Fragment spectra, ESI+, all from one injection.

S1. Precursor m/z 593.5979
(145.086,5) (159.102,3) (282.280,2) (309.327,29)(C20H41N2+) (310.311,100)(C20H40NO+) (311.314,21) (327.337,21)(C20H43N2O+) (328.341,5) (593.598,3)(precursor)
Likely CCCCCCCCCCCCCCCCCC(=O)NCCNC(=O)CCCCCCCCCCCCCCCCC or a close isomer (C38H76N2O2, [M+H]+). Likely class: Fatty Acyls. (p = 0.75). Observed at 422 s.
Chance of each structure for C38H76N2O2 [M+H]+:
- CCCCCCCCCCCCCCCCCC(=O)NCCNC(=O)CCCCCCCCCCCCCCCCC (75%)
- not listed (25%)

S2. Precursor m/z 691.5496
(57.034,2)(C3H5O+) (59.050,11)(C3H7O+) (69.070,2)(C5H9+) (71.086,1)(C5H11+) (81.070,1)(C6H9+) (87.044,1)(C4H7O2+) (89.060,1) (91.912,1) (95.086,1)(C7H11+) (97.065,1)(C6H9O+) (115.037,8)(C3H8NaO3+) (115.076,1)(C6H11O2+) (117.091,3)(C6H13O2+) (184.074,1) (282.280,3) (294.767,1) (353.267,12)(C19H38NaO4+) (354.270,3) (361.272,5)(C21H38NaO3+) (362.276,1) (373.307,1) (691.550,100)(precursor)
Likely formula C40H76O7 ([M+Na]+, ion C40H76NaO7+). (p = 0.72). Observed at 442 s.

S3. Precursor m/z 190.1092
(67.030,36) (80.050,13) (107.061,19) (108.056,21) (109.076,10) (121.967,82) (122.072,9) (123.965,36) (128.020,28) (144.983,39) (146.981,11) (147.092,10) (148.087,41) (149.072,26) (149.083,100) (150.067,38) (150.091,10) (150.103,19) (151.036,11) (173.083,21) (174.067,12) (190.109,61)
Ion formula probably C9H12N5+. Observed at 422 s.

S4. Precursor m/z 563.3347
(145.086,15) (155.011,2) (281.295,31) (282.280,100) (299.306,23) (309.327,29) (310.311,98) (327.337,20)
By mass alone: 145.086 C7H13O3+. Tentative formulas, best first: C30H47N2O8+, score 0.19. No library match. Observed at 416 s.

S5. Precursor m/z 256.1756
(89.060,100)(C4H9O2+ (*CCOCCO)) (90.063,5) (95.086,3) (133.087,63)(C6H13O3+ (*CCOCCOCCO)) (134.090,3) (151.097,6)(C6H15O4+ (*OCCOCCOCCO)) (175.099,2) (177.113,9)(C8H17O4+ (*CCOCCOCCOCCO)) (195.124,2) (214.098,2) (214.109,3) (215.093,6) (215.129,3) (216.088,2) (216.114,2) (216.125,5) (239.149,47)(C10H23O6+ (loss of NH3)) (240.153,5)
Likely pentaethylene glycol, OCCOCCOCCOCCOCCO (C10H22O6, [M+NH4]+). Likely class: Organooxygen compounds. (p = 0.89). Observed at 426 s.
Chance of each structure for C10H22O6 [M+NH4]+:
- pentaethylene glycol, OCCOCCOCCOCCOCCO (89%)
- not listed (11%)

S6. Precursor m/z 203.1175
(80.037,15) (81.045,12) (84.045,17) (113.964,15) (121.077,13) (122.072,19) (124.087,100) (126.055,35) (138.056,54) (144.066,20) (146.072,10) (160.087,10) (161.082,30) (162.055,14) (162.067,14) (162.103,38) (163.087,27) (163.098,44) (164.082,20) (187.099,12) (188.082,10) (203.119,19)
By mass alone: 163.098 C8H11N4+, 162.103 C9H12N3+, 161.082 C8H9N4+, 160.087 C9H10N3+, 146.072 C8H8N3+, 144.066 C6H10NO3+, 121.077 C7H9N2+, 84.045 C4H6NO+, 81.045 C4H5N2+. No formula scored well. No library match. Observed at 423 s.

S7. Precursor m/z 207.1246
(83.061,17)(C4H7N2+ (loss of C6H8N2O)) (115.964,100) (117.960,34) (120.081,16)(C8H10N+ (loss of C2H5N3O)) (124.087,32)(C6H10N3+ (loss of C4H5NO)) (125.071,11)(C6H9N2O+ (loss of C4H6N2)) (125.083,9)(C5H9N4+ (loss of C5H6O)) (133.975,41) (135.971,9) (148.087,21)(C8H10N3+ (loss of C2H5NO)) (149.071,58)(C8H9N2O+ (loss of C2H6N2)) (150.067,15)(C7H8N3O+ (loss of C3H7N)) (150.103,24)(C8H12N3+ (loss of C2H3NO)) (156.991,22) (165.078,13)(C7H9N4O+ (loss of C3H6)) (165.114,86)(C8H13N4+ (loss of C2H2O)) (166.098,71)(C8H12N3O+ (loss of C2H3N)) (167.082,19) (167.093,18)(C7H11N4O+ (loss of C3H4)) (184.002,18) (190.098,18)(C10H12N3O+ (loss of NH3)) (207.125,30)(precursor)
Ion formula probably C10H15N4O+. A better scan would help confirm this. (p = 0.87). Observed at 443 s.

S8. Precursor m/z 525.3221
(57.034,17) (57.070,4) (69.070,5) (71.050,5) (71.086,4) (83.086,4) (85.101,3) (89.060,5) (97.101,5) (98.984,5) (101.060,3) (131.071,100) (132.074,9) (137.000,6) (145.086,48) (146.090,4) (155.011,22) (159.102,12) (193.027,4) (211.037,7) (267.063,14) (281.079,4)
By mass alone: 159.102 C8H15O3+, 145.086 C7H13O3+, 131.071 C6H11O3+, 71.050 C4H7O+, 57.034 C3H5O+. No formula scored well. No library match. Observed at 424 s.

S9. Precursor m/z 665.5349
(57.034,2)(C3H5O+) (57.070,2)(C4H9+) (59.050,14)(C3H7O+) (60.045,6) (81.070,4)(C6H9+) (87.044,1)(C4H7O2+) (95.086,4)(C7H11+) (101.071,2) (115.037,5)(C3H8NaO3+) (117.091,2)(C6H13O2+) (171.015,2) (262.254,1) (264.269,6) (265.273,2) (280.263,1) (282.279,2) (311.295,5)(C20H39O2+) (325.236,6)(C17H34NaO4+) (339.251,1)(C18H36NaO4+) (353.267,4)(C19H38NaO4+) (648.630,2) (665.534,100)(precursor)
Ion formula probably C38H74NaO7+. Observed at 437 s.

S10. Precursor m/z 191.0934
(67.030,9)(C3H3N2+ (loss of C6H8N2O)) (107.061,9)(C6H7N2+ (loss of C3H4N2O)) (109.076,12)(C6H9N2+ (loss of C3H2N2O)) (110.072,14)(C5H8N3+ (loss of C4H3NO)) (111.079,8) (123.965,39) (128.020,20) (133.077,11)(C8H9N2+ (loss of CH2N2O)) (146.981,13) (148.088,10)(C8H10N3+ (loss of HNCO)) (149.083,38)(C7H9N4+ (loss of C2H2O)) (150.067,22)(C7H8N3O+ (loss of C2H3N)) (150.078,16) (150.103,29) (151.062,8)(C6H7N4O+ (loss of C3H4)) (151.087,16)(C8H11N2O+ (loss of CN2)) (151.098,30) (152.082,10)(C7H10N3O+ (loss of C2HN)) (174.067,9)(C9H8N3O+ (loss of NH3)) (174.078,7) (175.088,9) (191.094,100)(precursor)
Ion formula probably C9H11N4O+. (p = 0.54). Observed at 441 s.

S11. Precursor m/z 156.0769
(59.061,13)(C2H7N2+ (loss of C4H3NO2)) (70.066,21)(C4H8N+ (loss of C2H2N2O2)) (73.076,13)(C3H9N2+ (loss of C3HNO2)) (91.001,12) (97.065,13) (97.076,10)(C5H9N2+ (loss of CHNO2)) (98.048,100) (98.060,36)(C5H8NO+ (loss of CH2N2O)) (98.072,15)(C4H8N3+ (loss of C2H2O2)) (99.056,15)(C4H7N2O+ (loss of C2H3NO)) (110.072,59)(C5H8N3+ (loss of CH2O2)) (113.071,55)(C5H9N2O+ (loss of HNCO)) (114.017,20) (114.067,30)(C4H8N3O+ (loss of C2H2O)) (114.092,51) (115.087,16) (115.965,11) (116.071,22)(C5H10NO2+ (loss of CN2)) (138.056,10) (139.069,19) (139.075,51)(C6H9N3O+•) (140.071,10)
Likely formula C6H9N3O2 ([M+H]+, ion C6H10N3O2+). (p = 0.72). Observed at 417 s.

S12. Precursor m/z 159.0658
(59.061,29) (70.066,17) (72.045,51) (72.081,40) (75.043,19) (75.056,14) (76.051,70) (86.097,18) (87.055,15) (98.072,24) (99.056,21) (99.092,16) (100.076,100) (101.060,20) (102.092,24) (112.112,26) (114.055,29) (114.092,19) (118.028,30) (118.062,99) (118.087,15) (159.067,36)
By mass alone: 114.055 C5H8NO2+, 101.060 C5H9O2+, 99.056 C4H7N2O+, 98.072 C4H8N3+, 87.055 C3H7N2O+. No formula scored well. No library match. Observed at 433 s.

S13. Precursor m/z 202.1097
(80.037,20)(C4H4N2+•) (84.045,8) (120.056,9)(C6H6N3+ (loss of C4H6N2)) (121.076,10)(C7H9N2+ (loss of C3H3N3)) (124.087,100)(C6H10N3+ (loss of C4H2N2)) (126.055,16) (134.072,8)(C7H8N3+ (loss of C3H4N2)) (138.056,28) (144.066,10) (160.087,14)(C9H10N3+ (loss of CH2N2)) (161.071,8) (161.083,63)(C8H9N4+ (loss of C2H3N)) (161.108,8) (162.055,12) (162.066,8) (162.103,24)(C9H12N3+ (loss of CN2)) (163.098,15)(C8H11N4+ (loss of C2HN)) (175.099,16)(C9H11N4+ (loss of HCN)) (179.093,8) (186.104,11) (187.099,7) (202.109,48)(precursor)
Ion formula probably C10H12N5+. This spectrum alone may not be enough to confirm it. (p = 0.59). Observed at 439 s.

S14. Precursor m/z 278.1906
(58.066,4)(C3H8N+) (81.070,3)(C6H9+ (loss of C14H15N)) (84.081,6)(C5H10N+ (loss of C15H14)) (91.054,39)(C7H7+ (loss of C13H17N)) (95.049,3) (105.070,38)(C8H9+ (loss of C12H15N)) (106.074,3) (117.070,35)(C9H9+ (loss of C11H15N)) (149.024,12) (155.086,11)(C12H11+ (loss of C8H13N)) (171.091,3) (191.086,13)(C15H11+ (loss of C5H13N)) (205.102,4)(C16H13+ (loss of C4H11N)) (218.092,3) (218.109,5)(C17H14+•) (219.057,47) (219.113,4) (233.133,42)(C18H17+ (loss of C2H7N)) (234.137,11) (236.115,3) (255.206,3) (278.191,100)(precursor)
Ion formula C20H24N+; adduct and structure open. Likely class: Dibenzocycloheptenes. (p = 1.00). Observed at 421 s.

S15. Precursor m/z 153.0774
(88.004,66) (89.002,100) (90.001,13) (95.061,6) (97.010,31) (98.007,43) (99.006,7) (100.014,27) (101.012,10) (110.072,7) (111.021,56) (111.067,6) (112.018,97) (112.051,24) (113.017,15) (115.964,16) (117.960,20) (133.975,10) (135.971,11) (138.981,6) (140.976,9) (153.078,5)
Ion formula probably C6H9N4O+. This spectrum alone may not be enough to confirm it. Much of the strong signal is not assigned to this ion. Observed at 419 s.

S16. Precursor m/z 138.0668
(54.034,5)(C3H4N+ (loss of C3H4N2O)) (55.042,11) (56.014,14)(C2H2NO+ (loss of C4H6N2)) (56.050,14)(C3H6N+ (loss of C3H2N2O)) (57.021,9) (57.045,11)(C2H5N2+ (loss of C4H3NO)) (58.029,33)(C2H4NO+ (loss of C4H4N2)) (81.045,8)(C4H5N2+ (loss of C2H3NO)) (95.061,8)(C5H7N2+ (loss of HNCO)) (96.056,14)(C4H6N3+ (loss of C2H2O)) (97.040,15)(C4H5N2O+ (loss of C2H3N)) (97.076,14) (98.048,100) (98.072,51) (99.056,20)(C4H7N2O+ (loss of C2HN)) (110.072,8)(C5H8N3+ (loss of CO)) (111.056,7)(C5H7N2O+ (loss of HCN)) (116.972,15) (121.040,7)(C6H5N2O+ (loss of NH3)) (121.076,9) (122.072,12) (138.067,16)(precursor)
Ion formula probably C6H8N3O+. Another ion of the same compound would help confirm this. (p = 0.74). Observed at 423 s.

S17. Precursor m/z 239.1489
(57.070,3) (69.070,2) (83.086,2) (89.060,100)(C4H9O2+ (loss of C6H14O4)) (90.063,5) (91.054,5)(C7H7+ (loss of C3H16O6)) (95.086,2) (126.056,2) (130.087,3) (133.087,45)(C6H13O3+ (loss of C4H10O3)) (148.978,3) (153.066,7) (175.986,7) (176.960,5) (177.112,3) (193.997,2) (195.123,5)(C8H19O5+ (loss of C2H4O)) (199.002,2) (199.098,3) (239.150,7)(precursor)
Tentatively pentaethylene glycol, OCCOCCOCCOCCOCCO or a related isomer (C10H22O6, [M+H]+). (p = 0.58). Observed at 433 s.
Chance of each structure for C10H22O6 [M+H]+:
- pentaethylene glycol, OCCOCCOCCOCCOCCO (45%)
- 4-[2-[2-(2-hydroxyethoxy)ethoxy]ethoxy]butane-1,3-diol, OCCOCCOCCOCC(O)CCO (4%)
- not listed (51%)

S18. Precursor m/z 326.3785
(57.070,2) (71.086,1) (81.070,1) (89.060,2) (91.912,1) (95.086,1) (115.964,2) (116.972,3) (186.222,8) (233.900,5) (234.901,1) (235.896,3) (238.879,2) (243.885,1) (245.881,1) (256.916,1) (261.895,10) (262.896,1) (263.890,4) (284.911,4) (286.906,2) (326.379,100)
Ion formula probably C22H48N+. Observed at 438 s.

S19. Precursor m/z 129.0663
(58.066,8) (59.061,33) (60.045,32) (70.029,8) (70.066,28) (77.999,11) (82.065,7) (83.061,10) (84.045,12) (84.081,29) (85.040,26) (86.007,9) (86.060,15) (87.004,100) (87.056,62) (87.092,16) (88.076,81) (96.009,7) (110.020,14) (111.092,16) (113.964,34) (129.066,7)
Ion formula probably C5H9N2O2+. Much of the strong signal is not assigned to this ion. Observed at 435 s.

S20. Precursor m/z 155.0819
(59.061,27)(C2H7N2+ (loss of C5H4O2)) (70.065,22)(C4H8N+ (loss of C3H3NO2)) (73.076,18)(C3H9N2+ (loss of C4H2O2)) (91.001,23) (97.065,19)(C6H9O+ (loss of CH2N2O)) (97.076,19)(C5H9N2+ (loss of C2H2O2)) (98.048,63) (98.060,54)(C5H8NO+ (loss of C2H3NO)) (98.071,17) (99.056,20)(C4H7N2O+ (loss of C3H4O)) (110.072,63) (112.076,18) (113.071,86)(C5H9N2O+ (loss of C2H2O)) (114.017,24) (114.067,56) (114.092,100) (115.087,35) (116.071,20)(C5H10NO2+ (loss of C2HN)) (138.056,17)(C7H8NO2+ (loss of NH3)) (139.069,52) (139.075,27) (140.071,17)
Ion formula probably C7H11N2O2+. (p = 0.78). Observed at 447 s.

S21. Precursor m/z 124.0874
(82.053,19) (83.056,3) (83.061,7)(C4H7N2+ (loss of C2H3N)) (84.045,5) (107.061,2)(C6H7N2+ (loss of NH3)) (124.088,100)(precursor)
Ion formula probably C6H10N3+. (p = 0.81). Observed at 439 s.

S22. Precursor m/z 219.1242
(136.088,49)(C7H10N3+ (loss of C4H5NO)) (137.083,23)(C6H9N4+ (loss of C5H6O)) (137.108,24)(C8H13N2+ (loss of C3H2N2O)) (137.923,47) (155.934,83) (160.087,41)(C9H10N3+ (loss of C2H5NO)) (161.072,35)(C9H9N2O+ (loss of C2H6N2)) (162.067,31)(C8H8N3O+ (loss of C3H7N)) (174.103,25)(C10H12N3+ (loss of CH3NO)) (176.119,22)(C10H14N3+ (loss of HNCO)) (177.078,49)(C8H9N4O+ (loss of C3H6)) (177.103,22)(C10H13N2O+ (loss of CH2N2)) (177.114,66) (178.062,32) (178.098,71)(C9H12N3O+ (loss of C2H3N)) (178.109,34) (178.134,23) (178.950,29) (179.082,22) (179.094,58)(C8H11N4O+ (loss of C3H4)) (202.099,45)(C11H12N3O+ (loss of NH3)) (219.124,100)(precursor)
Ion formula probably C11H15N4O+. This spectrum alone may not be enough to confirm it. (p = 0.81). Observed at 432 s.

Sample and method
Species: Mus musculus
Mass spectrometer: Q-Exactive
Material: feces
Genotype: Apoe knockout
Title: ApoEKO IHC mousegut
